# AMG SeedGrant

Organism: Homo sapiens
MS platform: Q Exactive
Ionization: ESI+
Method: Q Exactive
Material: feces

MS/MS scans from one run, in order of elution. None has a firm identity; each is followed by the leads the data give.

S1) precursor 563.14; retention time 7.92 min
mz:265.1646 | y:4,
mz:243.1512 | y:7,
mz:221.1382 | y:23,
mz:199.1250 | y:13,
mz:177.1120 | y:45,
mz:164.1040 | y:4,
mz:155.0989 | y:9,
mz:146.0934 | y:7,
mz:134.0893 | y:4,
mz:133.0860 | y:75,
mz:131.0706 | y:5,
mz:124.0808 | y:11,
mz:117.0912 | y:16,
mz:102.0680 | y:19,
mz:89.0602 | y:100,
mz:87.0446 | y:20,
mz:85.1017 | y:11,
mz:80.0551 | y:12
Low-mass fragments fit 131.0706 C6H11O3+, 117.0912 C6H13O2+, 89.0602 C4H9O2+, 87.0446 C4H7O2+, 85.1017 C6H13+. Possible markers: 89.0602 (polyethylene glycol unit).

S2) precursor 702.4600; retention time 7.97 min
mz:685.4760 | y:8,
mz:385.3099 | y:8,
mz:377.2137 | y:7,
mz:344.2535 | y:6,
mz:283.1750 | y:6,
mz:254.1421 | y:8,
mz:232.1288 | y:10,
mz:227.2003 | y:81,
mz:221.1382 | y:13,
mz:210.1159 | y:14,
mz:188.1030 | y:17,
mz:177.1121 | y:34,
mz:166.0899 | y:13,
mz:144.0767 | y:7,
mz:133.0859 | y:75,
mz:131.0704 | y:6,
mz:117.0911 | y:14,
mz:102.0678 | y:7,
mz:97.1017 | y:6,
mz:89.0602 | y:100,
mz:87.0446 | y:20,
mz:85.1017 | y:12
Low-mass fragments fit 144.0767 C5H10N3O2+, 131.0704 C6H11O3+, 117.0911 C6H13O2+, 97.1017 C7H13+, 89.0602 C4H9O2+, 87.0446 C4H7O2+, 85.1017 C6H13+. Possible markers: 89.0602 (polyethylene glycol unit).

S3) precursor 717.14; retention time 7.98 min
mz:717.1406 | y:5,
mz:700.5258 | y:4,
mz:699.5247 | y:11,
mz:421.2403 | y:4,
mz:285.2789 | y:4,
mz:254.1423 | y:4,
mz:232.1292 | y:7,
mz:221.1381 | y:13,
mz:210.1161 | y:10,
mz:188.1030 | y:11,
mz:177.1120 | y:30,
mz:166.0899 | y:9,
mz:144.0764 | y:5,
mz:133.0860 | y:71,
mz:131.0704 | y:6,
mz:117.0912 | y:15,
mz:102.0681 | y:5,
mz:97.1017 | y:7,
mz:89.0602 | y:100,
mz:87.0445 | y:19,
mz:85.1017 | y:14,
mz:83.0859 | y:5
Low-mass fragments fit 144.0764 C5H10N3O2+, 131.0704 C6H11O3+, 117.0912 C6H13O2+, 97.1017 C7H13+, 89.0602 C4H9O2+, 87.0445 C4H7O2+, 85.1017 C6H13+, 83.0859 C6H11+. Possible markers: 89.0602 (polyethylene glycol unit).

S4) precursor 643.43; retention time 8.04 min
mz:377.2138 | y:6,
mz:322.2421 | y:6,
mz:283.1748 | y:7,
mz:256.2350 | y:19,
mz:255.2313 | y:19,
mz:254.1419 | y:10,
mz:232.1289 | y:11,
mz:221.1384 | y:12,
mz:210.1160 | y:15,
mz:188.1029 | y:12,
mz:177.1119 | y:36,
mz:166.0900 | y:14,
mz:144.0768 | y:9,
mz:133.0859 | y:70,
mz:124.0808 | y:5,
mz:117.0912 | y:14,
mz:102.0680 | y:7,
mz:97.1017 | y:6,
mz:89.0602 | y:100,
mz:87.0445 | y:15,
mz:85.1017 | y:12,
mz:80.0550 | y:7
Low-mass fragments fit 144.0768 C5H10N3O2+, 117.0912 C6H13O2+, 97.1017 C7H13+, 89.0602 C4H9O2+, 87.0445 C4H7O2+, 85.1017 C6H13+. Possible markers: 89.0602 (polyethylene glycol unit).

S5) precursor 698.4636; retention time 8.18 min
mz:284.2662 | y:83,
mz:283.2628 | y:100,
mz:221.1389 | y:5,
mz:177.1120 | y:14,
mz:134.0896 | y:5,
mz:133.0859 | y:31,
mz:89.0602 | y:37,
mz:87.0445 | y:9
Low-mass fragments fit 89.0602 C4H9O2+, 87.0445 C4H7O2+. Possible markers: 89.0602 (polyethylene glycol unit).

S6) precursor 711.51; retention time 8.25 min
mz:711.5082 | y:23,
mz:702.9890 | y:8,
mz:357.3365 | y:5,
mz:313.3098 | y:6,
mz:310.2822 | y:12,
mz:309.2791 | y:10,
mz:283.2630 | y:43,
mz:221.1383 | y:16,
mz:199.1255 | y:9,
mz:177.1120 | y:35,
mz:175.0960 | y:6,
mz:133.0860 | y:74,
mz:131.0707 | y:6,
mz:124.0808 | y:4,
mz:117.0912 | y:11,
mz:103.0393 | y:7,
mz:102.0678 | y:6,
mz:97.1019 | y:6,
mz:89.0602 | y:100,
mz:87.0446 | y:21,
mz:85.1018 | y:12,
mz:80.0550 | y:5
Low-mass fragments fit 131.0707 C6H11O3+, 117.0912 C6H13O2+, 103.0393 C4H7O3+, 97.1019 C7H13+, 89.0602 C4H9O2+, 87.0446 C4H7O2+, 85.1018 C6H13+. Possible markers: 89.0602 (polyethylene glycol unit).

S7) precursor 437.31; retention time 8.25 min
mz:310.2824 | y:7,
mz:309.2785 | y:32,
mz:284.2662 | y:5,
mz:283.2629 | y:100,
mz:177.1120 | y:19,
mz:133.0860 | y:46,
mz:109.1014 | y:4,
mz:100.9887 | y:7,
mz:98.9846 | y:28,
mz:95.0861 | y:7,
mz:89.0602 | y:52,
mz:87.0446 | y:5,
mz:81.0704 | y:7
Low-mass fragments fit 95.0861 C7H11+, 89.0602 C4H9O2+, 87.0446 C4H7O2+, 81.0704 C6H9+. Possible markers: 89.0602 (polyethylene glycol unit).

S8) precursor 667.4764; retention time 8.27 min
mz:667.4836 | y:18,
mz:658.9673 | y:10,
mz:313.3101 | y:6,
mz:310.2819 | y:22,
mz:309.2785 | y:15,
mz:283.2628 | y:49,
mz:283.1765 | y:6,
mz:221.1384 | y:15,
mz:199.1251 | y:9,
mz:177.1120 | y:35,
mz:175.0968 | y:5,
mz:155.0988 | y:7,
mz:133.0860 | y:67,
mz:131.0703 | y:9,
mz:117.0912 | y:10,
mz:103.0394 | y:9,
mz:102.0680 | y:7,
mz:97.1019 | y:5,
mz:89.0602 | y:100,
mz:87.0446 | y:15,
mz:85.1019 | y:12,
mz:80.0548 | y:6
Low-mass fragments fit 131.0703 C6H11O3+, 117.0912 C6H13O2+, 103.0394 C4H7O3+, 89.0602 C4H9O2+, 87.0446 C4H7O2+, 85.1019 C6H13+. Possible markers: 89.0602 (polyethylene glycol unit).

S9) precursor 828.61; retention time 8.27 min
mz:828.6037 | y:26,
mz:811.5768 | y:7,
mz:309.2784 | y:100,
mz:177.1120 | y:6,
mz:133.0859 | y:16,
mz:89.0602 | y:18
Low-mass fragments fit 89.0602 C4H9O2+. Possible markers: 89.0602 (polyethylene glycol unit).

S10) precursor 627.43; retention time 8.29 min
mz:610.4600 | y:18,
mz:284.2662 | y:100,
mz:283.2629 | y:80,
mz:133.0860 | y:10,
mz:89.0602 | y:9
Low-mass fragments fit 89.0602 C4H9O2+.

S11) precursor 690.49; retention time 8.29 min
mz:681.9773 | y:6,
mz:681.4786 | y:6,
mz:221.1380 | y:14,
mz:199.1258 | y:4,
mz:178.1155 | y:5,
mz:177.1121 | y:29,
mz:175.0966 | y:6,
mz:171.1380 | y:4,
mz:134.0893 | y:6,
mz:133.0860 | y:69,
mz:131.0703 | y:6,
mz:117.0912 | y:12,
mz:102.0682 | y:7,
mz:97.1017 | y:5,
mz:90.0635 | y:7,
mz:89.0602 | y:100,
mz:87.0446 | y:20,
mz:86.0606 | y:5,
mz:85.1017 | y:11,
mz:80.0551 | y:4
Low-mass fragments fit 131.0703 C6H11O3+, 117.0912 C6H13O2+, 97.1017 C7H13+, 89.0602 C4H9O2+, 87.0446 C4H7O2+, 85.1017 C6H13+. Possible markers: 89.0602 (polyethylene glycol unit).

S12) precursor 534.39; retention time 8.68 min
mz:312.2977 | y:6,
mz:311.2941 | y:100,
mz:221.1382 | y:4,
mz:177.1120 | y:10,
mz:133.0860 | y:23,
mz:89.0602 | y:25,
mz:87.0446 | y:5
Low-mass fragments fit 89.0602 C4H9O2+, 87.0446 C4H7O2+. Possible markers: 89.0602 (polyethylene glycol unit).

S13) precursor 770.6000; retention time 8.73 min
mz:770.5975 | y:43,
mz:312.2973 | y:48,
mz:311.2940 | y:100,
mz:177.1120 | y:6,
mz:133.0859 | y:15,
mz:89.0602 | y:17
Low-mass fragments fit 89.0602 C4H9O2+. Possible markers: 89.0602 (polyethylene glycol unit).

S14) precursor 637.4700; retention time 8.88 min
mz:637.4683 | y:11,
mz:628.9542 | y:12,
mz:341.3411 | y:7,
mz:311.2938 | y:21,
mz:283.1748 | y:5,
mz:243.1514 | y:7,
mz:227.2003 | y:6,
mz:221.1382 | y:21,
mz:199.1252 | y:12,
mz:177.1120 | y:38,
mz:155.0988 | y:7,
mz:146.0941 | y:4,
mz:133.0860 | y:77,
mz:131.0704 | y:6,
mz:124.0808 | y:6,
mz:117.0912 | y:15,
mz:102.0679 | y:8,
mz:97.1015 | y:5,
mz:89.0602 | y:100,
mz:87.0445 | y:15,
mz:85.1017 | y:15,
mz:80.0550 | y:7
Low-mass fragments fit 131.0704 C6H11O3+, 117.0912 C6H13O2+, 97.1015 C7H13+, 89.0602 C4H9O2+, 87.0445 C4H7O2+, 85.1017 C6H13+. Possible markers: 89.0602 (polyethylene glycol unit).

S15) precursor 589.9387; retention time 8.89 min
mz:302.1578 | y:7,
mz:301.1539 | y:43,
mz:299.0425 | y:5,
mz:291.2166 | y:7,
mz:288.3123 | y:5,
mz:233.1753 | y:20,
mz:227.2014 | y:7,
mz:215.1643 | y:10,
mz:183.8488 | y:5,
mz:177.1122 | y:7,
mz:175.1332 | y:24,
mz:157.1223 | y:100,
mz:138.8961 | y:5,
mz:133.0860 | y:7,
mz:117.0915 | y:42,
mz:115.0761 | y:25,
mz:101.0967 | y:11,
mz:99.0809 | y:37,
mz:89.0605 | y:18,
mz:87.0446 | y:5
Low-mass fragments fit 157.1223 C9H17O2+, 117.0915 C6H13O2+, 115.0761 C6H11O2+, 101.0967 C6H13O+, 99.0809 C6H11O+, 89.0605 C4H9O2+, 87.0446 C4H7O2+. Possible markers: 89.0605 (polyethylene glycol unit).

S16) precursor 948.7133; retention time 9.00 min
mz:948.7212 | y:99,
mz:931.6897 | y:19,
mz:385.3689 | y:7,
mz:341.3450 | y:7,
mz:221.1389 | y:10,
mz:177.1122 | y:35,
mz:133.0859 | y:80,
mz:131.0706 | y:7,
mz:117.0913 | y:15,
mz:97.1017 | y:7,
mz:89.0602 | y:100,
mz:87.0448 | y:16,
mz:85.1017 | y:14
Low-mass fragments fit 131.0706 C6H11O3+, 117.0913 C6H13O2+, 97.1017 C7H13+, 89.0602 C4H9O2+, 87.0448 C4H7O2+, 85.1017 C6H13+. Possible markers: 89.0602 (polyethylene glycol unit).

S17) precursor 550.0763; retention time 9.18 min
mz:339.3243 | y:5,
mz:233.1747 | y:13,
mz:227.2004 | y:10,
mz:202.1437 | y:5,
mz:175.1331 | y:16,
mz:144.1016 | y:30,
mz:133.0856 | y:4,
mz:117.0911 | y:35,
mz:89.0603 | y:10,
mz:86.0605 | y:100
Low-mass fragments fit 117.0911 C6H13O2+, 89.0603 C4H9O2+, 86.0605 C4H8NO+.

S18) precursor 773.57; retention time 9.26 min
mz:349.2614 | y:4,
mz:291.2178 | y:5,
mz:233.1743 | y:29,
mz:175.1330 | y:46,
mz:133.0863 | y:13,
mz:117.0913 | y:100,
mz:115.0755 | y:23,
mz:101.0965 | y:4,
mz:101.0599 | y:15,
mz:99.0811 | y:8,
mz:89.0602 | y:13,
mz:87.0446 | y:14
Low-mass fragments fit 117.0913 C6H13O2+, 115.0755 C6H11O2+, 101.0599 C5H9O2+, 99.0811 C6H11O+, 89.0602 C4H9O2+, 87.0446 C4H7O2+.

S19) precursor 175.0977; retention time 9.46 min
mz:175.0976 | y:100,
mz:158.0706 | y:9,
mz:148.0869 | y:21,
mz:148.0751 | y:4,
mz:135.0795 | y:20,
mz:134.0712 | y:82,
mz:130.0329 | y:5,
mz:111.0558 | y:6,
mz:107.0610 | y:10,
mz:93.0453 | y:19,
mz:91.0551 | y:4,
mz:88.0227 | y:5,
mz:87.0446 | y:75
Low-mass fragments fit 148.0869 C8H10N3+, 134.0712 C7H8N3+, 107.0610 C6H7N2+, 93.0453 C5H5N2+, 87.0446 C4H7O2+.

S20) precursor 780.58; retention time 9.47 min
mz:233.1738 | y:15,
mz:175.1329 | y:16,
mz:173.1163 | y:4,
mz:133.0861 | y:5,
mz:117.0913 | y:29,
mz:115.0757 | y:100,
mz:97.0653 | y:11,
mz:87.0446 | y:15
Low-mass fragments fit 117.0913 C6H13O2+, 115.0757 C6H11O2+, 97.0653 C6H9O+, 87.0446 C4H7O2+.

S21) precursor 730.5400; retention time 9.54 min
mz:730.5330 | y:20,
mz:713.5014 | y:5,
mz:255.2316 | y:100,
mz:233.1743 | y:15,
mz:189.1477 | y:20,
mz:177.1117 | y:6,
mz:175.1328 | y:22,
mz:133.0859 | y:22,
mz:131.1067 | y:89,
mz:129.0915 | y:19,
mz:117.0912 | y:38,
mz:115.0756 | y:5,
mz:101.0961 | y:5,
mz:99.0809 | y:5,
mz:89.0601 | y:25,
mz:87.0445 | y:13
Low-mass fragments fit 131.1067 C7H15O2+, 129.0915 C7H13O2+, 117.0912 C6H13O2+, 115.0756 C6H11O2+, 99.0809 C6H11O+, 89.0601 C4H9O2+, 87.0445 C4H7O2+. Possible markers: 89.0601 (polyethylene glycol unit).

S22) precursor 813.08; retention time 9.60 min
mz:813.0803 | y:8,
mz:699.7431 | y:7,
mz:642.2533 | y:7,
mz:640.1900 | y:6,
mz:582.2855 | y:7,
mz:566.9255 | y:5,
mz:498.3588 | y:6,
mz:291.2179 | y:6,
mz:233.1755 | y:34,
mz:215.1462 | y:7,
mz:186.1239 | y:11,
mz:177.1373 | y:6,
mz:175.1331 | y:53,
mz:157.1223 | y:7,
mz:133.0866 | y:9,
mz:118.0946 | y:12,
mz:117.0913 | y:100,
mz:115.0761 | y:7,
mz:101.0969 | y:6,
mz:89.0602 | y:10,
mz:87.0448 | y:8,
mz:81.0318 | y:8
Low-mass fragments fit 157.1223 C9H17O2+, 117.0913 C6H13O2+, 115.0761 C6H11O2+, 101.0969 C6H13O+, 89.0602 C4H9O2+, 87.0448 C4H7O2+.
